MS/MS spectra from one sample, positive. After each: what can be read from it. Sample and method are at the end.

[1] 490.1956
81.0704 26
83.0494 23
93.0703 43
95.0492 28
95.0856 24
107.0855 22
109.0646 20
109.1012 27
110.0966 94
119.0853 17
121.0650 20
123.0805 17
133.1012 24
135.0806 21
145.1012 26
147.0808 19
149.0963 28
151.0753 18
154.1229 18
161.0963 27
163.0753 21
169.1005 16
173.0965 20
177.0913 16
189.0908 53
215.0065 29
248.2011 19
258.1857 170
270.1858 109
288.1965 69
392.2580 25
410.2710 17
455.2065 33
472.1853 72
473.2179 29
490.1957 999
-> Losses from the precursor: H2O to 472.1853. Small ions: 154.1229 C9H16NO+, 149.0963 C10H13O+, 145.1012 C11H13+, 135.0806 C9H11O+, 133.1012 C10H13+, 123.0805 C8H11O+, 121.0650 C8H9O+, 119.0853 C9H11+, 110.0966 C7H12N+, 109.1012 C8H13+, 109.0646 C7H9O+, 107.0855 C8H11+, 95.0856 C7H11+, 95.0492 C6H7O+, 93.0703 C7H9+, 83.0494 C5H7O+, 81.0704 C6H9+. Formula candidates: C26H37BrNO3+ 0.18. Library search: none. Retention time: 428 s.

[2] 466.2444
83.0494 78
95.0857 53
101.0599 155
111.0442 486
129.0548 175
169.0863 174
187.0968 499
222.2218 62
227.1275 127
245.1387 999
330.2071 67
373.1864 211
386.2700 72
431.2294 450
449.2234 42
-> Likely formula C24H32O8 ([M+NH4]+, ion C24H36NO8+). A better scan would help confirm this. Confidence 0.78. Retention time: 431 s.
Annotated peaks: m/z 83.0494 C5H7O+ | m/z 95.0857 C7H11+ | m/z 101.0599 C5H9O2+ | m/z 111.0442 C6H7O2+ | m/z 129.0548 C6H9O3+ | m/z 169.0863 C9H13O3+ | m/z 187.0968 C9H15O4+ | m/z 222.2218 C15H28N+ | m/z 227.1275 C12H19O4+ | m/z 245.1387 C12H21O5+ | m/z 330.2071 C20H28NO3+ | m/z 373.1864 C18H29O8+ (loss of C6H7N)

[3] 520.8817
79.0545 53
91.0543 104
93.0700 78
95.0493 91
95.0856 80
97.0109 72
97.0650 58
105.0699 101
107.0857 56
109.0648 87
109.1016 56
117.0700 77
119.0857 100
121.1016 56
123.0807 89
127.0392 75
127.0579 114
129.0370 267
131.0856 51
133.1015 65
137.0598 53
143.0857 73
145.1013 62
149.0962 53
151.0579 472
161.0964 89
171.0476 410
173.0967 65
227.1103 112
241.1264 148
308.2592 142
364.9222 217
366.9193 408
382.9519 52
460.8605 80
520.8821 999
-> Losses from the precursor: C2H4O2 to 460.8605. Small ions: 149.0962 C10H13O+, 145.1013 C11H13+, 143.0857 C11H11+, 137.0598 C8H9O2+, 133.1015 C10H13+, 131.0856 C10H11+, 127.0392 C6H7O3+, 123.0807 C8H11O+, 121.1016 C9H13+, 119.0857 C9H11+, 117.0700 C9H9+, 109.1016 C8H13+, 109.0648 C7H9O+, 107.0857 C8H11+, 105.0699 C8H9+, 97.0650 C6H9O+, 95.0856 C7H11+, 95.0493 C6H7O+, 93.0700 C7H9+, 91.0543 C7H7+, 79.0545 C6H7+. Often a marker: 91.0543 (benzyl or tropylium); isomers are possible. No confident formula. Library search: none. Retention time: 432 s.

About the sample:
Source given for the study: Ocean Environmental Samples
Mass spectrometer: Q Exactive
Run details: method: Q Exactive LC-MS
Study: 220420 PlumesBlooms EnvMetabOrbi
Repository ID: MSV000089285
